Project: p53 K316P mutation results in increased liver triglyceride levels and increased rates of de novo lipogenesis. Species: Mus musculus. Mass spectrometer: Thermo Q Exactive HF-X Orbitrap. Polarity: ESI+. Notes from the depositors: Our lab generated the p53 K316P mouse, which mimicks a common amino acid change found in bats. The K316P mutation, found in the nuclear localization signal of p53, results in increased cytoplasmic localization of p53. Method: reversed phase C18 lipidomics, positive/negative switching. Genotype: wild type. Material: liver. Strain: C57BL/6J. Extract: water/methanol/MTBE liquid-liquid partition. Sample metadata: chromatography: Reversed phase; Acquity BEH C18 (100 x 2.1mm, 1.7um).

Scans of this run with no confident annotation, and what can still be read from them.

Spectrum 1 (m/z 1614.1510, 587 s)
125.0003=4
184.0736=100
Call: Tentative composition C90H164N2NaO16P2+.

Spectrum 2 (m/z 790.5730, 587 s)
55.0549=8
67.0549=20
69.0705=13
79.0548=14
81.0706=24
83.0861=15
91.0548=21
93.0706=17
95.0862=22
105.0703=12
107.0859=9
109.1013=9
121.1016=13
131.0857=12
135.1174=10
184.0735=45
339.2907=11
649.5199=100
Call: By mass alone: 135.1174 C10H15+, 131.0857 C10H11+, 121.1016 C9H13+, 109.1013 C8H13+, 107.0859 C8H11+, 105.0703 C8H9+, 95.0862 C7H11+, 93.0706 C7H9+, 91.0548 C7H7+, 83.0861 C6H11+, 81.0706 C6H9+, 79.0548 C6H7+, 69.0705 C5H9+, 67.0549 C5H7+, 55.0549 C4H7+. Commonly read as 91.0548 (benzyl or tropylium), though other structures fit. No formula scored well. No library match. The spectrum may be mixed.

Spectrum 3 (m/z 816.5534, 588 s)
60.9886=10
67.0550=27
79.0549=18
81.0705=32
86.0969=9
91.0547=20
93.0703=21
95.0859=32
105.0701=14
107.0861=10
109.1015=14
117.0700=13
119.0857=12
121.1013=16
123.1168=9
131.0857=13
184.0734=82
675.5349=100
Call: The ion is C47H79NO8P+.
Assigned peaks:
  67.0550: C5H7+
  79.0549: C6H7+
  81.0705: C6H9+
  86.0969: C5H12N+
  91.0547: C7H7+
  93.0703: C7H9+
  95.0859: C7H11+
  105.0701: C8H9+
  107.0861: C8H11+
  109.1015: C8H13+
  117.0700: C9H9+
  119.0857: C9H11+
  121.1013: C9H13+
  123.1168: C9H15+
  131.0857: C10H11+
  184.0734: C5H15NO4P+

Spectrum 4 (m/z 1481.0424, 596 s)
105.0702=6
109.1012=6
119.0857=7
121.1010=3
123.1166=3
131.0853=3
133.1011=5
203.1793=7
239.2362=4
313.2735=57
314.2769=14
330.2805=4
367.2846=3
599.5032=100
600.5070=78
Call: By mass alone: 133.1011 C10H13+, 119.0857 C9H11+, 109.1012 C8H13+, 105.0702 C8H9+. No formula scored well. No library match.

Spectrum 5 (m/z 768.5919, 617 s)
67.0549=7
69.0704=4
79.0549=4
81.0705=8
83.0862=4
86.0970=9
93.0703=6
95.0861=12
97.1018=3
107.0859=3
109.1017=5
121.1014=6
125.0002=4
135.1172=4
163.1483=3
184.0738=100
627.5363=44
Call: Tentative composition C44H83NO7P+. Likely class: Glycerophospholipids. The spectrum may be mixed.
Assigned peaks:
  67.0549: C5H7+
  79.0549: C6H7+
  81.0705: C6H9+
  83.0862: C6H11+
  86.0970: C5H12N+
  93.0703: C7H9+
  95.0861: C7H11+
  109.1017: C8H13+
  121.1014: C9H13+
  135.1172: C10H15+
  184.0738: C5H15NO4P+
  627.5363: C41H71O4+

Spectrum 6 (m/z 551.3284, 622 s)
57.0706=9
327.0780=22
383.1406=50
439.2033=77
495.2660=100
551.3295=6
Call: Tentatively bis(2,4-ditert-butylphenyl) phenyl phosphate, CC(C)(C)c1ccc(OP(=O)(Oc2ccccc2)Oc2ccc(C(C)(C)C)cc2C(C)(C)C)c(C(C)(C)C)c1 (C34H47O4P, [M+H]+).
Chance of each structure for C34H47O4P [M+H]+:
  bis(2,4-ditert-butylphenyl) phenyl phosphate, CC(C)(C)c1ccc(OP(=O)(Oc2ccccc2)Oc2ccc(C(C)(C)C)cc2C(C)(C)C)c(C(C)(C)C)c1 55%
  none of these 45%
Assigned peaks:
  57.0706: C4H9+
  327.0780: C18H16O4P+
  383.1406: C22H24O4P+
  439.2033: C26H32O4P+
  495.2660: C30H40O4P+
  551.3295: C34H48O4P+ precursor

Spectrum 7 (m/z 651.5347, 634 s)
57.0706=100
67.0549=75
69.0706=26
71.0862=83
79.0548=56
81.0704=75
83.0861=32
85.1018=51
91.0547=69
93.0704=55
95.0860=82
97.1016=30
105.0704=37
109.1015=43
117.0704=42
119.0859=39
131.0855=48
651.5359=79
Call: Tentative composition C43H71O4+.
Assigned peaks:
  57.0706: C4H9+
  67.0549: C5H7+
  69.0706: C5H9+
  71.0862: C5H11+
  79.0548: C6H7+
  81.0704: C6H9+
  83.0861: C6H11+
  85.1018: C6H13+
  91.0547: C7H7+
  93.0704: C7H9+
  95.0860: C7H11+
  97.1016: C7H13+
  105.0704: C8H9+
  109.1015: C8H13+
  117.0704: C9H9+
  119.0859: C9H11+
  131.0855: C10H11+
  651.5359: C43H71O4+ precursor

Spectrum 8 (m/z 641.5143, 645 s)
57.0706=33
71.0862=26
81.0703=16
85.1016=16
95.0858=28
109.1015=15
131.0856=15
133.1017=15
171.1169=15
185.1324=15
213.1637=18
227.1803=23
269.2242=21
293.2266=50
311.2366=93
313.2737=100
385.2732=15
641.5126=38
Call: Likely formula C41H68O5 ([M+H]+, ion C41H69O5+).
Assigned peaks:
  57.0706: C4H9+
  71.0862: C5H11+
  81.0703: C6H9+
  85.1016: C6H13+
  95.0858: C7H11+
  109.1015: C8H13+
  131.0856: C10H11+
  133.1017: C10H13+
  171.1169: C13H15+
  185.1324: C14H17+
  213.1637: C16H21+
  227.1803: C17H23+
  293.2266: C22H29+
  313.2737: C19H37O3+
  641.5126: C41H69O5+ precursor

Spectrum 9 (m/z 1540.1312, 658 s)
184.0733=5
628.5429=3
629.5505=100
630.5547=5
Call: The ion is C86H161N2O16P2+. This ion alone may not settle the call. Much of the strong signal is not assigned to this ion.

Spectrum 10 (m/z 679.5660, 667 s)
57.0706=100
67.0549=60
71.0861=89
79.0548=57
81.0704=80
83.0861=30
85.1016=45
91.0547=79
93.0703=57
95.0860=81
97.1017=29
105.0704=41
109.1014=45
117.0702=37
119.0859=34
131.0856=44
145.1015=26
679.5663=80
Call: Likely formula C45H76O5 ([M+H-H2O]+, ion C45H75O4+).
Assigned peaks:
  57.0706: C4H9+
  67.0549: C5H7+
  71.0861: C5H11+
  79.0548: C6H7+
  81.0704: C6H9+
  83.0861: C6H11+
  85.1016: C6H13+
  91.0547: C7H7+
  93.0703: C7H9+
  95.0860: C7H11+
  97.1017: C7H13+
  105.0704: C8H9+
  109.1014: C8H13+
  117.0702: C9H9+
  119.0859: C9H11+
  131.0856: C10H11+
  145.1015: C11H13+
  679.5663: C45H75O4+ precursor

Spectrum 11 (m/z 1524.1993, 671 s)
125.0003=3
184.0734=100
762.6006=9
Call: Probably PC 34:0, C42H84NO8P, as [2M+H]+. This ion alone may not settle the call.
Assigned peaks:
  184.0734: C5H15NO4P+

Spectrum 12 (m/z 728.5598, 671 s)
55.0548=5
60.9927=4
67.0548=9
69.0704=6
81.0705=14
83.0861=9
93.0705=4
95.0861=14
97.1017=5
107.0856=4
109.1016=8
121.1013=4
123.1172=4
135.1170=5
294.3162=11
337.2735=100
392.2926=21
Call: The ion is C41H79NO7P+.

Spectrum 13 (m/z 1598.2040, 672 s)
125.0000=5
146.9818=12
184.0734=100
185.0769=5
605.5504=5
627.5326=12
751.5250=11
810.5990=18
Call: Tentatively the lipid PC 36:1 (C44H86NO8P, [2M+Na]+). This ion alone may not settle the call.
Assigned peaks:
  146.9818: C2H5NaO4P+

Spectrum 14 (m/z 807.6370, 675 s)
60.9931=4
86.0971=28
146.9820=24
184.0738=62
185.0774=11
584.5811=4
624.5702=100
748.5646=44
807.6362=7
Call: Tentatively the lipid SM 40:2;O2 (C45H89N2O6P, [M+Na]+).
Assigned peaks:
  86.0971: C5H12N+
  146.9820: C2H5NaO4P+
  624.5702: C40H75NNaO2+
  748.5646: C42H80NNaO6P+
  807.6362: C45H89N2NaO6P+ precursor

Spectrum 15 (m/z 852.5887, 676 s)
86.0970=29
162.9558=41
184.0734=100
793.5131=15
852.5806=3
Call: Probably PC 38:2, C46H88NO8P, as [M+K]+. This ion alone may not settle the call.
Assigned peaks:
  86.0970: C5H12N+
  162.9558: C2H5KO4P+
